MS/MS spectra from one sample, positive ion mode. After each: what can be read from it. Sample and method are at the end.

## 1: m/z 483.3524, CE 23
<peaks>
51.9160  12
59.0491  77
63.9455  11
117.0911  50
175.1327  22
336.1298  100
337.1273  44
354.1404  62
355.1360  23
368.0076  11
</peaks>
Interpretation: Main product ions: 175.1327 C9H19O3+, 117.0911 C6H13O2+, 59.0491 C3H7O+. The ion is C24H51O9+. The spectrum may be mixed. Eluted at 130 s.

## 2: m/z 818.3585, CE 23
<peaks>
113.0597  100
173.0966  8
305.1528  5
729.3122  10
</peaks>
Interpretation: Main product ions: 729.3122 C38H49O14+, 305.1528 C21H21O2+, 173.0966 C12H13O+, 113.0597 C6H9O2+. Tentative composition C41H56NO16+. Estimated probability 0.57. Eluted at 125 s.

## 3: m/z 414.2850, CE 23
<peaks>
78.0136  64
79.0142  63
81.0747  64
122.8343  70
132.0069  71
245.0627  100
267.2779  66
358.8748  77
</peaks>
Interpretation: Tentative composition C22H40NO6+. Another ion of the same compound would help confirm this. Some main peaks are unassigned, so the spectrum may be mixed. Eluted at 130 s.

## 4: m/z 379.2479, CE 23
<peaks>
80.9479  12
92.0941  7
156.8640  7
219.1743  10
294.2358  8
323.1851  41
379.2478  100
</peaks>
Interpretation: Fragments: 323.1851 C18H27O5+, 219.1743 C15H23O+. Tentative composition C22H35O5+. Estimated probability 0.51. Eluted at 127 s.

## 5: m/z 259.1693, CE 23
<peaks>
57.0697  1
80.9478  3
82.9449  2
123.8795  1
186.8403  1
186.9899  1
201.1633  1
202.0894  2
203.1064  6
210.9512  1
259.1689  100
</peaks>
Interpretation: Main product ions: 203.1064 C13H15O2+, 201.1633 C15H21+, 57.0697 C4H9+. Tentative composition C17H23O2+. Eluted at 125 s.

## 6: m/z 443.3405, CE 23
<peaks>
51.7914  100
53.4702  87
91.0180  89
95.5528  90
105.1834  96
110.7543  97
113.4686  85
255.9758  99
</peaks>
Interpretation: Tentative composition C21H48NO8+. The selected precursor is its M+1 isotope peak. Eluted at 126 s.

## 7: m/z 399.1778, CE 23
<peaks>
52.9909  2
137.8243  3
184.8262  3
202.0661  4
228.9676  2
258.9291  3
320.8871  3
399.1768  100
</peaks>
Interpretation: Tentative composition C21H28NaO6+. This scan alone may not settle the call. Eluted at 126 s.

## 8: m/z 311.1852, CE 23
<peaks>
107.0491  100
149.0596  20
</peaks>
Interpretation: Tentative composition C17H27O5+. Another ion of the same compound would help confirm this. Estimated probability 0.69. Eluted at 127 s.

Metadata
Species: Homo sapiens
MS platform: Thermo Orbitrap Exploris 240
Preparation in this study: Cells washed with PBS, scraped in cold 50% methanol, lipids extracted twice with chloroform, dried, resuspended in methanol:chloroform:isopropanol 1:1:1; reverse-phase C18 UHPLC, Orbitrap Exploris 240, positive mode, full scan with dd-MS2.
Time: 72 hours post infection
Material: cultured fibroblast cells
Strain: HFF-hTERT fibroblasts
Treatment: HCMV infection (TB40/E-GFP)
Run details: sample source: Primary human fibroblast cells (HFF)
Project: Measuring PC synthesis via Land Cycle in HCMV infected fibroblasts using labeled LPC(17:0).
